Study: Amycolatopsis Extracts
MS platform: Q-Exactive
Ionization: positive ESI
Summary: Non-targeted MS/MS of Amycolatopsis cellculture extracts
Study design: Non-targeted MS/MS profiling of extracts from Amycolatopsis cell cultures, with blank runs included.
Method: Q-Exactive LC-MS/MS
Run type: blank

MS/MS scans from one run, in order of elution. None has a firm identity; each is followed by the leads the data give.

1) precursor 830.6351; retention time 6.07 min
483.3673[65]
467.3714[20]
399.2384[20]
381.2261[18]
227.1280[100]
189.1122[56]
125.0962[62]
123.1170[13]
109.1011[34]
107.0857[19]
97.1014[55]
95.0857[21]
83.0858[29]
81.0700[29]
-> C46H88NO11+; most likely C46H84O11 as [M+NH4]+. No structure assigned.
Fragment ions: 81.0700: C6H9+; 83.0858: C6H11+; 95.0857: C7H11+; 97.1014: C7H13+; 107.0857: C8H11+; 109.1011: C8H13+; 123.1170: C9H15+; 125.0962: C8H13O+; 189.1122: C9H17O4+; 227.1280: C12H19O4+; 399.2384: C21H35O7+; 467.3714: C28H51O5+; 483.3673: C28H51O6+

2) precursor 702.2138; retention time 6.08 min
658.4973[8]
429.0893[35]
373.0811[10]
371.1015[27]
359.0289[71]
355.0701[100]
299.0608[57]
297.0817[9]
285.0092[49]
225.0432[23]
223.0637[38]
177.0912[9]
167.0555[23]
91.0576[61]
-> Likely siloxane background ion.

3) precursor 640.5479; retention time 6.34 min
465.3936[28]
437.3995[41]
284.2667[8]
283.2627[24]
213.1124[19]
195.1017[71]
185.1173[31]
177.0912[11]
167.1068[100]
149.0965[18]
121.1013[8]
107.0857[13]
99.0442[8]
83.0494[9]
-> C38H74NO6+; most likely C38H70O6 as [M+NH4]+. No structure assigned. A better scan would help confirm this.
Fragment ions: 83.0494: C5H7O+; 99.0442: C5H7O2+; 107.0857: C8H11+; 121.1013: C9H13+; 149.0965: C10H13O+; 167.1068: C10H15O2+; 177.0912: C11H13O2+; 185.1173: C10H17O3+; 195.1017: C11H15O3+; 213.1124: C11H17O4+; 283.2627: C18H35O2+; 437.3995: C28H53O3+; 465.3936: C29H53O4+

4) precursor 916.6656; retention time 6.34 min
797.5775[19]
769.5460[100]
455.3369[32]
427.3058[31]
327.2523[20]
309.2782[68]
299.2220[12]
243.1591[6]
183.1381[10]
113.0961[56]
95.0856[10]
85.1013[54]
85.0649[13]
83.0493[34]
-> Low-mass fragments fit 85.1013 C6H13+. Formula: undetermined. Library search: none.

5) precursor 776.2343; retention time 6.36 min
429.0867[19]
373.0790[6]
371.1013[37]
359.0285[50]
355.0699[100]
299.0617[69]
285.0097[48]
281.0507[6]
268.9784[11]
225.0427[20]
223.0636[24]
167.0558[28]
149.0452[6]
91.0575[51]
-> Likely siloxane background ion.

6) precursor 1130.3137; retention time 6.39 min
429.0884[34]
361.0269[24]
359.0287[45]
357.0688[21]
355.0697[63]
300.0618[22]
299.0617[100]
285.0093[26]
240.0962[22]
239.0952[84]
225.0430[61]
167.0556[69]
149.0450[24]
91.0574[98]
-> Likely siloxane background ion.

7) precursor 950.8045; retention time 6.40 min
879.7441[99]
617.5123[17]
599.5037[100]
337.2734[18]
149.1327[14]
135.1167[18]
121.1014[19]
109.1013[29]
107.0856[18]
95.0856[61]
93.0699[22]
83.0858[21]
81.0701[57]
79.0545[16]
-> Tentative composition C57H108NO9+.
Fragment ions: 79.0545: C6H7+; 81.0701: C6H9+; 83.0858: C6H11+; 93.0699: C7H9+; 95.0856: C7H11+; 107.0856: C8H11+; 109.1013: C8H13+; 121.1014: C9H13+; 135.1167: C10H15+; 149.1327: C11H17+; 337.2734: C21H37O3+; 617.5123: C39H69O5+; 879.7441: C57H99O6+ (H9NO3 lost)

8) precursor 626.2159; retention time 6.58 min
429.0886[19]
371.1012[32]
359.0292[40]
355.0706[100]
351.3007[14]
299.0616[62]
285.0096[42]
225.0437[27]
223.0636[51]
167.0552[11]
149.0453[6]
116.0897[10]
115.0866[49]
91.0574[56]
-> Likely siloxane background ion.

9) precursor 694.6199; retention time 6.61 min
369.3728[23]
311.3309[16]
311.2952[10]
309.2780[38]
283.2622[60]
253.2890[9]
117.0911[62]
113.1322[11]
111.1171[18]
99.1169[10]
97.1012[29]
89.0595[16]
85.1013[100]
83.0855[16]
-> C39H84NO8+; most likely C39H80O8 as [M+NH4]+. No structure assigned. Likely class: Organooxygen compounds.
Fragment ions: 83.0855: C6H11+; 85.1013: C6H13+; 97.1012: C7H13+; 99.1169: C7H15+; 111.1171: C8H15+; 113.1322: C8H17+; 117.0911: C6H13O2+; 253.2890: C18H37+; 283.2622: C18H35O2+; 309.2780: C20H37O2+; 311.2952: C20H39O2+; 311.3309: C21H43O+; 369.3728: C24H49O2+
Candidates for C39H80O8 [M+NH4]+, with the chance of each: CCCCCCCCCCCCCCCCCCOCC(C)OCC(C)OCC(C)OCC(C)OCC(C)OCC(C)OCC(C)O (in silico), p=0.19; CCCCCCCCCCCCCCCCCCOC(C)COC(C)COC(C)COC(C)COC(C)COC(C)COC(C)CO, p=0.07; not listed, p=0.74

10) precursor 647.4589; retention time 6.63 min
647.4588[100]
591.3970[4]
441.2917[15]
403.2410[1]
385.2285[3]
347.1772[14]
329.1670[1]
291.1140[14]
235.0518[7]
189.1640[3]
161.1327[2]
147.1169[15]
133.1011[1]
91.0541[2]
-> Tentatively Irgafos 168, CC(C)(C)c1ccc(OP(Oc2ccc(C(C)(C)C)cc2C(C)(C)C)Oc2ccc(C(C)(C)C)cc2C(C)(C)C)c(C(C)(C)C)c1 (C42H63O3P, [M+H]+). Likely class: Benzene and substituted derivatives.
Fragment ions: 91.0541: C7H7+; 133.1011: C10H13+; 147.1169: C11H15+; 161.1327: C12H17+; 189.1640: C14H21+; 403.2410: C24H36O3P+; 591.3970: C38H56O3P+ (C4H8 lost); 647.4588: C42H64O3P+ (precursor)
Candidates for C42H63O3P [M+H]+, with the chance of each: Irgafos 168, CC(C)(C)c1ccc(OP(Oc2ccc(C(C)(C)C)cc2C(C)(C)C)Oc2ccc(C(C)(C)C)cc2C(C)(C)C)c(C(C)(C)C)c1, p=0.62; tris(3,5-ditert-butylphenyl) phosphite, CC(C)(C)c1cc(OP(Oc2cc(C(C)(C)C)cc(C(C)(C)C)c2)Oc2cc(C(C)(C)C)cc(C(C)(C)C)c2)cc(C(C)(C)C)c1, p=0.04; not listed, p=0.34

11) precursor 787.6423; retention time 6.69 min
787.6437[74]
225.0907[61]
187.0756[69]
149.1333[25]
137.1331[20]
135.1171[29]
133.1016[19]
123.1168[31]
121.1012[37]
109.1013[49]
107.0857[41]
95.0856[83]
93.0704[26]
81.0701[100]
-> C56H83O2+; most likely C56H82O2 as [M+H]+. No structure assigned. Likely class: Prenol lipids.
Fragment ions: 81.0701: C6H9+; 93.0704: C7H9+; 95.0856: C7H11+; 107.0857: C8H11+; 109.1013: C8H13+; 121.1012: C9H13+; 123.1168: C9H15+; 133.1016: C10H13+; 135.1171: C10H15+; 137.1331: C10H17+; 149.1333: C11H17+; 187.0756: C12H11O2+; 225.0907: C15H13O2+; 787.6437: C56H83O2+ (precursor)
Candidates for C56H82O2 [M+H]+, with the chance of each: beta-dihydromenaquinone-9, CC(C)=CCCC(C)=CCCC(C)=CCCC(C)=CCCC(C)=CCCC(C)=CCCC(C)=CCCC(C)CCCC(C)=CCC1=C(C)C(=O)c2ccccc2C1=O, p=0.16; not listed, p=0.84

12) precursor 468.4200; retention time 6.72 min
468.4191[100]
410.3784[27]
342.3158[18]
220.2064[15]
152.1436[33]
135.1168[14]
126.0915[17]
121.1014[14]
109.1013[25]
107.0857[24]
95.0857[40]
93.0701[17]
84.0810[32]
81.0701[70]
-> C32H54NO+; most likely C32H53NO as [M+H]+. No structure assigned. Likely class: Prenol lipids.
Fragment ions: 81.0701: C6H9+; 84.0810: C5H10N+; 93.0701: C7H9+; 95.0857: C7H11+; 107.0857: C8H11+; 109.1013: C8H13+; 121.1014: C9H13+; 126.0915: C7H12NO+; 135.1168: C10H15+; 152.1436: C10H18N+; 220.2064: C15H26N+; 342.3158: C24H40N+; 410.3784: C29H48N+ (C3H6O lost); 468.4191: C32H54NO+ (precursor)

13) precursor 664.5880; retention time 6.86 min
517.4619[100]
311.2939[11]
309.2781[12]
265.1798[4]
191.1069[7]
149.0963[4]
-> Formula candidates: C41H78NO5+, score 0.49. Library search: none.

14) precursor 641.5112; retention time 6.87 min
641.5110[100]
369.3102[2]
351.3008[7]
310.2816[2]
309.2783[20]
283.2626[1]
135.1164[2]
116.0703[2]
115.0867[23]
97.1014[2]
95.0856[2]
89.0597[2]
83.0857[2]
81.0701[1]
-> C39H70NaO5+; most likely C39H70O5 as [M+Na]+. No structure assigned. Another ion of the same compound would help confirm this.
Fragment ions: 81.0701: C6H9+; 83.0857: C6H11+; 95.0856: C7H11+; 97.1014: C7H13+; 283.2626: C18H35O2+; 369.3102: C24H42NaO+; 641.5110: C39H70NaO5+ (precursor)

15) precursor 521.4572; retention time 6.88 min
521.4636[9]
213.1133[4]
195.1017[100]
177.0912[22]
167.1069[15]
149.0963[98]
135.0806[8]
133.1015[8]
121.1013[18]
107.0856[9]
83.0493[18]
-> Tentative composition C33H61O4+.
Fragment ions: 83.0493: C5H7O+; 107.0856: C8H11+; 121.1013: C9H13+; 133.1015: C10H13+; 135.0806: C9H11O+; 149.0963: C10H13O+; 167.1069: C10H15O2+; 177.0912: C11H13O2+; 195.1017: C11H15O3+; 213.1133: C11H17O4+

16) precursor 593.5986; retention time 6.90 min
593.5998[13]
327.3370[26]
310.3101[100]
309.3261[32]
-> Likely CCCCCCCCCCCCCCCCCC(=O)NCCNC(=O)CCCCCCCCCCCCCCCCC or a close isomer (C38H76N2O2, [M+H]+). Likely class: Fatty Acyls.
Fragment ions: 309.3261: C20H41N2+; 310.3101: C20H40NO+; 327.3370: C20H43N2O+; 593.5998: C38H77N2O2+ (precursor)
Candidates for C38H76N2O2 [M+H]+, with the chance of each: CCCCCCCCCCCCCCCCCC(=O)NCCNC(=O)CCCCCCCCCCCCCCCCC, p=0.75; not listed, p=0.25

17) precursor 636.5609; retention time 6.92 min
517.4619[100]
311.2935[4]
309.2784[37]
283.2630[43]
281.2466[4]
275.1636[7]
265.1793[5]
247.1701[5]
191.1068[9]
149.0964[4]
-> Tentative composition C39H74NO5+. A better scan would help confirm this.
Fragment ions: 149.0964: C10H13O+; 191.1068: C12H15O2+; 247.1701: C16H23O2+; 265.1793: C16H25O3+; 275.1636: C17H23O3+; 281.2466: C18H33O2+; 283.2630: C18H35O2+; 309.2784: C20H37O2+; 311.2935: C20H39O2+; 517.4619: C34H61O3+

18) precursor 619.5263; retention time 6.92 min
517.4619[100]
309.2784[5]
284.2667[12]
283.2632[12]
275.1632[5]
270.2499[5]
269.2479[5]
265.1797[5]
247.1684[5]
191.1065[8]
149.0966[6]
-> Tentative composition C39H71O5+. Another ion of the same compound would help confirm this.
Fragment ions: 149.0966: C10H13O+; 191.1065: C12H15O2+; 247.1684: C16H23O2+; 265.1797: C16H25O3+; 269.2479: C17H33O2+; 275.1632: C17H23O3+; 283.2632: C18H35O2+; 309.2784: C20H37O2+; 517.4619: C34H61O3+

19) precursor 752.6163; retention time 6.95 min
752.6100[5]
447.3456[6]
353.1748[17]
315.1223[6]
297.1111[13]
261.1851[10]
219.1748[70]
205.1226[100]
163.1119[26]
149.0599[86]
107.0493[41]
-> Tentative composition C48H82NO5+.
Fragment ions: 107.0493: C7H7O+; 149.0599: C9H9O2+; 163.1119: C11H15O+; 205.1226: C13H17O2+; 219.1748: C15H23O+; 261.1851: C17H25O2+; 297.1111: C18H17O4+; 315.1223: C18H19O5+; 353.1748: C22H25O4+; 447.3456: C28H47O4+

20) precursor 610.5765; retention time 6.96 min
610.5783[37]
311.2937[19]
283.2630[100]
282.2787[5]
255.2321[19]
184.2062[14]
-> Tentative composition C38H76NO4+.
Fragment ions: 184.2062: C12H26N+; 255.2321: C16H31O2+; 282.2787: C18H36NO+; 283.2630: C18H35O2+; 311.2937: C20H39O2+; 610.5783: C38H76NO4+ (precursor)
Candidates for C38H76NO4 [M]+, with the chance of each: bis(2-hexadecanoyloxyethyl)-dimethylazanium, CCCCCCCCCCCCCCCC(=O)OCC[N+](C)(C)CCOC(=O)CCCCCCCCCCCCCCC, p=0.36; not listed, p=0.64

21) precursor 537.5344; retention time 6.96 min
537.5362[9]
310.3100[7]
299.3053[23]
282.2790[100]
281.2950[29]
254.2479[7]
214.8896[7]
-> [M+H]+ of C34H68N2O2; a weak lead is N-[2-(hexadecanoylamino)ethyl]hexadecanamide, CCCCCCCCCCCCCCCC(=O)NCCNC(=O)CCCCCCCCCCCCCCC or something close to it. Likely class: Fatty Acyls.
Fragment ions: 254.2479: C16H32NO+; 281.2950: C18H37N2+; 282.2790: C18H36NO+; 299.3053: C18H39N2O+; 310.3100: C20H40NO+; 537.5362: C34H69N2O2+ (precursor)
Candidates for C34H68N2O2 [M+H]+, with the chance of each: N-[2-(hexadecanoylamino)ethyl]hexadecanamide, CCCCCCCCCCCCCCCC(=O)NCCNC(=O)CCCCCCCCCCCCCCC, p=0.57; CCCCCCCCCCCCCCCCCC(=O)NCCNC(=O)CCCCCCCCCCCCC (in silico), p=0.04; not listed, p=0.39

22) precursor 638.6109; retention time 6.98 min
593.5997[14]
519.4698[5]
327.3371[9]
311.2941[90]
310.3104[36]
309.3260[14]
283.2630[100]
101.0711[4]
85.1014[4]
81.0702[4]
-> The ion is C40H80NO4+. A better scan would help confirm this.
Fragment ions: 81.0702: C6H9+; 85.1014: C6H13+; 283.2630: C18H35O2+; 310.3104: C20H40NO+; 311.2941: C20H39O2+

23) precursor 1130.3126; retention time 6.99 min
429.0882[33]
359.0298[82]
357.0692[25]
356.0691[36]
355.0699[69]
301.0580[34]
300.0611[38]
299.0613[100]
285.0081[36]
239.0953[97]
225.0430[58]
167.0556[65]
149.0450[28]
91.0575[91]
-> Likely siloxane background ion.

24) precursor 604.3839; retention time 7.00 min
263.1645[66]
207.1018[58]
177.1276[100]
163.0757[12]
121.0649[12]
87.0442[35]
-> Likely Cc1cc(CCC(=O)OCCOCCOCCOC(=O)CCc2cc(C)c(O)c(C(C)(C)C)c2)cc(C(C)(C)C)c1O (C34H50O8, [M+NH4]+). Likely class: Benzene and substituted derivatives.
Fragment ions: 87.0442: C4H7O2+; 121.0649: C8H9O+; 163.0757: C10H11O2+; 177.1276: C12H17O+ (*Cc1cc(C)c(O)c(C(C)(C)C)c1); 207.1018: C12H15O3+; 263.1645: C16H23O3+ (*CCOC(=O)CCc1cc(C)c(O)c(C(C)(C)C)c1)
Candidates for C34H50O8 [M+NH4]+, with the chance of each: Cc1cc(CCC(=O)OCCOCCOCCOC(=O)CCc2cc(C)c(O)c(C(C)(C)C)c2)cc(C(C)(C)C)c1O, p=0.85; not listed, p=0.15

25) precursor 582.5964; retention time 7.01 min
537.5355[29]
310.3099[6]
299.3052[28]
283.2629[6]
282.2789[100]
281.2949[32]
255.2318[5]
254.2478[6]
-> [M+NH4]+ of C36H72N2O2; a weak lead is N-[2-(hexadecanoylamino)ethyl]octadecanamide, CCCCCCCCCCCCCCCCCC(=O)NCCNC(=O)CCCCCCCCCCCCCCC or something close to it.
Fragment ions: 254.2478: C16H32NO+; 255.2318: C16H31O2+; 281.2949: C18H37N2+; 282.2789: C18H36NO+; 283.2629: C18H35O2+; 299.3052: C18H39N2O+; 310.3099: C20H40NO+; 537.5355: C34H69N2O2+ (C2H7N lost)
Candidates for C36H72N2O2 [M+NH4]+, with the chance of each: N-[2-(hexadecanoylamino)ethyl]octadecanamide, CCCCCCCCCCCCCCCCCC(=O)NCCNC(=O)CCCCCCCCCCCCCCC, p=0.64; not listed, p=0.36

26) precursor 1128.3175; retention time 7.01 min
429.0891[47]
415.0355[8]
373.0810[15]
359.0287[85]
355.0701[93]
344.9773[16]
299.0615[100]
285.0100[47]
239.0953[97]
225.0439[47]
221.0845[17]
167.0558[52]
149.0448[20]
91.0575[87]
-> Likely siloxane background ion.

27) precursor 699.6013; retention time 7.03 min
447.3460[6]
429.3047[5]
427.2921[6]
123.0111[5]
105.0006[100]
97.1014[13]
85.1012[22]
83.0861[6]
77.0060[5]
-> Tentative composition C42H83O5S+.
Fragment ions: 77.0060: C2H5OS+; 83.0861: C6H11+; 85.1012: C6H13+; 97.1014: C7H13+; 105.0006: C3H5O2S+; 123.0111: C3H7O3S+; 429.3047: C24H45O4S+; 447.3460: C25H51O4S+
Candidates for C42H82O5S [M+H]+, with the chance of each: octadecyl 3-(3-octadecoxy-3-oxopropyl)sulfinylpropanoate, CCCCCCCCCCCCCCCCCCOC(=O)CCS(=O)CCC(=O)OCCCCCCCCCCCCCCCCCC, p=0.23; CC(C)CCCCCCCCCCCCCCCOC(=O)CC[S+]([O-])CCC(=O)OCCCCCCCCCCCCCCCC(C)C (in silico), p=0.03; not listed, p=0.74

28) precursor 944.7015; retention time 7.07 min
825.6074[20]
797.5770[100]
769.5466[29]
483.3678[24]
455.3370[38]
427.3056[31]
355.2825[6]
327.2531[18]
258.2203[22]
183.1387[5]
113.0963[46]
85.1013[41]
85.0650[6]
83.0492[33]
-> Tentative composition C52H98NO13+.
Fragment ions: 83.0492: C5H7O+; 85.0650: C5H9O+; 85.1013: C6H13+; 113.0963: C7H13O+; 183.1387: C11H19O2+; 258.2203: C18H28N+; 327.2531: C19H35O4+; 355.2825: C21H39O4+; 427.3056: C24H43O6+; 455.3370: C26H47O6+; 769.5466: C43H77O11+; 797.5770: C45H81O11+; 825.6074: C47H85O11+

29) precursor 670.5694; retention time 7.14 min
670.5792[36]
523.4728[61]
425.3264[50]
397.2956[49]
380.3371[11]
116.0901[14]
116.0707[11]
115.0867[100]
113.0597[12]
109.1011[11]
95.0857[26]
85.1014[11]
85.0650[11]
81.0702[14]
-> Tentative composition C39H76NO7+. Likely class: Glycerolipids. A better scan would help confirm this.
Fragment ions: 81.0702: C6H9+; 85.0650: C5H9O+; 85.1014: C6H13+; 95.0857: C7H11+; 109.1011: C8H13+; 113.0597: C6H9O2+; 397.2956: C23H41O5+; 425.3264: C25H45O5+; 523.4728: C33H63O4+
